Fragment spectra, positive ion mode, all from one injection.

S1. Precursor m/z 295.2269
58.9081 56
109.1014 67 [C8H13+]
123.0804 100 [C8H11O+]
Annotation?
Ion formula probably C18H31O3+. Estimated probability 0.72. The spectrum may be mixed. tR 164 s. Energy setting: 30.
Chance of each structure for C18H30O3 [M+H]+: CCCCC(C)CC1(CC)C=C(CC)C(=CC(=O)OC)O1, p=0.18; 2-(2-ethoxy-3,5-dimethylphenyl)octane-4,5-diol, CCCC(O)C(O)CC(C)c1cc(C)cc(C)c1OCC, p=0.03; something else, p=0.79

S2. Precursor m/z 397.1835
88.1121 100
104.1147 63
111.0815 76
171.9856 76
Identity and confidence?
Ion formula probably C18H30NaO8+. Another ion of the same compound would help confirm this. Much of the strong signal is not assigned to this ion. The spectrum may be mixed. tR 162 s. Energy setting: 30.

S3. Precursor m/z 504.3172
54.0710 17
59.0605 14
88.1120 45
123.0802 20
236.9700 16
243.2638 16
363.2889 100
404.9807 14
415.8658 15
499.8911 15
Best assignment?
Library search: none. Ranked ion formulas (unconfirmed): C25H46NO9+ (44% of fragment height). By mass alone: 123.0802 C8H11O+, 88.1120 C5H14N+, 59.0605 C2H7N2+. The spectrum may be mixed. tR 162 s. Energy setting: 30.

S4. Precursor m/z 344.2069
52.9596 40
74.0968 36 [C4H12N+]
88.1119 100 [C5H14N+]
90.9353 40
What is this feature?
Ion formula probably C17H30NO6+. Another ion of the same compound would help confirm this. Estimated probability 0.78. The spectrum may be mixed. tR 163 s. Energy setting: 30.

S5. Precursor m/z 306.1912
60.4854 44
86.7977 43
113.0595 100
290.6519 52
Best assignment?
Ion formula probably C14H28NO6+. A better scan would help confirm this. The spectrum may be mixed. tR 161 s. Energy setting: 30.

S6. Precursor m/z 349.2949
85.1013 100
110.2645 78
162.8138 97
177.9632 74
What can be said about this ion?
Ion formula probably C19H41O5+. A better scan would help confirm this. Much of the strong signal is not assigned to this ion. The spectrum may be mixed. tR 165 s. Energy setting: 30.

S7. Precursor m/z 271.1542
111.0440 70 [C6H7O2+]
150.8902 36
167.1067 100 [C10H15O2+]
255.1232 73 [C13H19O5+]
Annotation?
Ion formula probably C14H23O5+. Another ion of the same compound would help confirm this. Estimated probability 0.74. The spectrum may be mixed. tR 165 s. Energy setting: 30.

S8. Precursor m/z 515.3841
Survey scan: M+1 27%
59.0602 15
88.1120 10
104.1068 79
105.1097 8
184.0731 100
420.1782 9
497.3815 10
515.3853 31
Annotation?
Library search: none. Ranked ion formulas (unconfirmed): C31H51N2O4+ (74% of fragment height). Under C31H51N2O4+: main product ions: 104.1068 C5H14NO+, 88.1120 C5H14N+, 59.0602 C2H7N2+. tR 165 s. Energy setting: 30.

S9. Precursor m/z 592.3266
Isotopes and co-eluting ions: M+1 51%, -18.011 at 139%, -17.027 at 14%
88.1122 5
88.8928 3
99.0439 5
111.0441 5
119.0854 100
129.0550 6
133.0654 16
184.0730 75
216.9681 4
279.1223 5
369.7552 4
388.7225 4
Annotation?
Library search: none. No confident formula. By mass alone: 119.0854 C9H11+, 111.0441 C6H7O2+, 99.0439 C5H7O2+. tR 164 s. Energy setting: 30.

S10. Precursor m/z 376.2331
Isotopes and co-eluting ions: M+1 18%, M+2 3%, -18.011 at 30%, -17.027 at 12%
55.0539 31 [C4H7+]
88.1118 87 [C5H14N+]
97.0648 89 [C6H9O+]
99.0439 100 [C5H7O2+]
101.0599 42 [C5H9O2+]
113.0593 73 [C6H9O2+]
115.0754 38 [C6H11O2+]
272.2520 33
Which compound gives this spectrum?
The ion is C18H34NO7+. A better scan would help confirm this. Estimated probability 0.91. tR 164 s. Energy setting: 30.

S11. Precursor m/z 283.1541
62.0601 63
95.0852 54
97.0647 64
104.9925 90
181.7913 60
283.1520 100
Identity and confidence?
Ion formula probably C15H23O5+. A better scan would help confirm this. The spectrum may be mixed. tR 165 s. Energy setting: 30.

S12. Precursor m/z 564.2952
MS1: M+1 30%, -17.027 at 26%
78.0653 5
88.1119 10
97.0646 8 [C6H9O+]
119.0854 100 [C9H11+]
133.0645 12 [C9H9O+]
141.8687 5
279.1233 8
Annotation?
Ion formula probably C33H42NO7+. Estimated probability 0.60. tR 164 s. Energy setting: 30.

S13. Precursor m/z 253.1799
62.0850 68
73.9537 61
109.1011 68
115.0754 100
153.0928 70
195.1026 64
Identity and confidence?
The ion is C15H25O3+. A better scan would help confirm this. The spectrum may be mixed. tR 163 s. Energy setting: 30.

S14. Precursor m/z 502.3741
59.0603 50
84.0803 41
88.1119 100
89.0598 38
133.0855 43
224.7967 36
298.2004 42 [C16H28NO4+]
310.8045 35
348.9283 41
411.0297 34
444.1205 38
Best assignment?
The ion is C27H52NO7+. A better scan would help confirm this. Estimated probability 0.97. The spectrum may be mixed. tR 162 s. Energy setting: 30.

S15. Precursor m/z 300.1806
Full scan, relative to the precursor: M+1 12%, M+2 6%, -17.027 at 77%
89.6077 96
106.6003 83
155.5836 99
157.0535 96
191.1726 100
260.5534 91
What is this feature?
Ion formula probably C15H26NO5+. A better scan would help confirm this. Much of the strong signal is not assigned to this ion. tR 164 s. Energy setting: 30.

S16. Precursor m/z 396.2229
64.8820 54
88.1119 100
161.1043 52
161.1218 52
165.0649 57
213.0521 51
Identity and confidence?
Ion formula probably C17H34NO9+. Another ion of the same compound would help confirm this. Much of the strong signal is not assigned to this ion. The spectrum may be mixed. tR 165 s. Energy setting: 30.

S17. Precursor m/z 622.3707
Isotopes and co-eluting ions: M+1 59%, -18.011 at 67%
65.7864 7
184.0731 100 [C5H15NO4P+]
266.9463 9
350.5039 6
Which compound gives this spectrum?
Tentatively the lipid PC 22:2;O2 (C30H56NO10P, [M+H]+). A better scan would help confirm this. Estimated probability 0.67. tR 162 s. Energy setting: 30.

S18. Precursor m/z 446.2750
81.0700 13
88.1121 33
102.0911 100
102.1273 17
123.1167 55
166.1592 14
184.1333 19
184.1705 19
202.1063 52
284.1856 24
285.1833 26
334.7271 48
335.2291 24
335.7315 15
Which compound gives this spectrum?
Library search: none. No confident formula. By mass alone: 166.1592 C11H20N+, 123.1167 C9H15+, 102.1273 C6H16N+, 102.0911 C5H12NO+, 88.1121 C5H14N+, 81.0700 C6H9+. The spectrum may be mixed. tR 163 s. Energy setting: 30.

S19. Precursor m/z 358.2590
88.1121 100 [C5H14N+]
97.0650 51 [C6H9O+]
175.7880 49
265.9159 41
Which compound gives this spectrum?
Ion formula probably C19H36NO5+. Another ion of the same compound would help confirm this. Estimated probability 0.67. The spectrum may be mixed. tR 163 s. Energy setting: 30.

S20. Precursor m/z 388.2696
53.3166 19
88.1123 100 [C5H14N+]
157.8605 20
Annotation?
Ion formula probably C20H38NO6+. A better scan would help confirm this. Estimated probability 0.89. The spectrum may be mixed. tR 163 s. Energy setting: 30.

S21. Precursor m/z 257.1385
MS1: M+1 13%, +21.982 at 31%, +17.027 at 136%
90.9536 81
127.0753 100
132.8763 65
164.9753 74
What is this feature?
The ion is C13H21O5+. Another ion of the same compound would help confirm this. Much of the strong signal is not assigned to this ion. tR 165 s. Energy setting: 30.

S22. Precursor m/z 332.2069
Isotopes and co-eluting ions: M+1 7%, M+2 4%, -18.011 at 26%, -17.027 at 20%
88.1121 98 [C5H14N+]
99.0433 100 [C5H7O2+]
101.0604 89 [C5H9O2+]
133.0650 86 [C9H9O+]
169.0860 95 [C9H13O3+]
185.1213 85
328.0404 77
Annotation?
Ion formula probably C16H30NO6+. A better scan would help confirm this. Estimated probability 0.89. tR 164 s. Energy setting: 30.

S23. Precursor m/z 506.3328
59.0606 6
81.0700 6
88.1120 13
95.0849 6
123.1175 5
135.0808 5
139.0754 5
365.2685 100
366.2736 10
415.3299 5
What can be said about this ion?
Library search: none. No confident formula. By mass alone: 139.0754 C8H11O2+, 88.1120 C5H14N+, 81.0700 C6H9+, 59.0606 C2H7N2+. The spectrum may be mixed. tR 161 s. Energy setting: 30.

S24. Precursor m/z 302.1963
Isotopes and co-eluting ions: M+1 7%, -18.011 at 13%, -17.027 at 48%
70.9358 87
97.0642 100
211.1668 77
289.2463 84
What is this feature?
The ion is C15H28NO5+. A better scan would help confirm this. Much of the strong signal is not assigned to this ion. tR 161 s. Energy setting: 30.

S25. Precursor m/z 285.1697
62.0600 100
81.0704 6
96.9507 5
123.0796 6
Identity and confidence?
Ion formula probably C15H25O5+. A better scan would help confirm this. Much of the strong signal is not assigned to this ion. The spectrum may be mixed. tR 164 s. Energy setting: 30.

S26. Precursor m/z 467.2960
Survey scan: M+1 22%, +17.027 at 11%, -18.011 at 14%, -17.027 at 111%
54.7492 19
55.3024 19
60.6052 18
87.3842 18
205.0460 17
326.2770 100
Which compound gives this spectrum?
The ion is C22H45NO7P+. The selected precursor is its M+1 isotope peak. tR 163 s. Energy setting: 30.

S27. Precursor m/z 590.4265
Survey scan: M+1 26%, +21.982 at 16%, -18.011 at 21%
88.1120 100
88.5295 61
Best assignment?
Ion formula probably C31H60NO9+. A better scan would help confirm this. Estimated probability 0.74. tR 165 s. Energy setting: 30.

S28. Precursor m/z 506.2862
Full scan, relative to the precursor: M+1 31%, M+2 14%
73.0510 4
81.0698 5 [C6H9+]
88.1121 12 [C5H14N+]
95.0854 8 [C7H11+]
97.0655 4 [C6H9O+]
123.0804 4 [C8H11O+]
129.0869 3
158.8987 3
311.1690 6
365.2687 100 [C22H37O4+]
366.2720 6
493.4182 4
Annotation?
Ion formula probably C24H45NO8P+. tR 163 s. Energy setting: 30.

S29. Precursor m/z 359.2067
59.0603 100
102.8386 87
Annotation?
Ion formula probably C18H31O7+. Possibly formed in the source. Much of the strong signal is not assigned to this ion. The spectrum may be mixed. tR 163 s. Energy setting: 30.

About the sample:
Source: Caenorhabditis elegans
Instrument: Thermo Orbitrap ID-X Tribrid
Medium: NGM plates with OP50, 51 mM NaCl
Time: day 1 adult
Material: whole worms (day 1 adults)
Method: positive mode lipidomics, C18
Genotype: osm-8(dr170) mutant
Sample metadata: sample source: C.Elegans tissue
Title: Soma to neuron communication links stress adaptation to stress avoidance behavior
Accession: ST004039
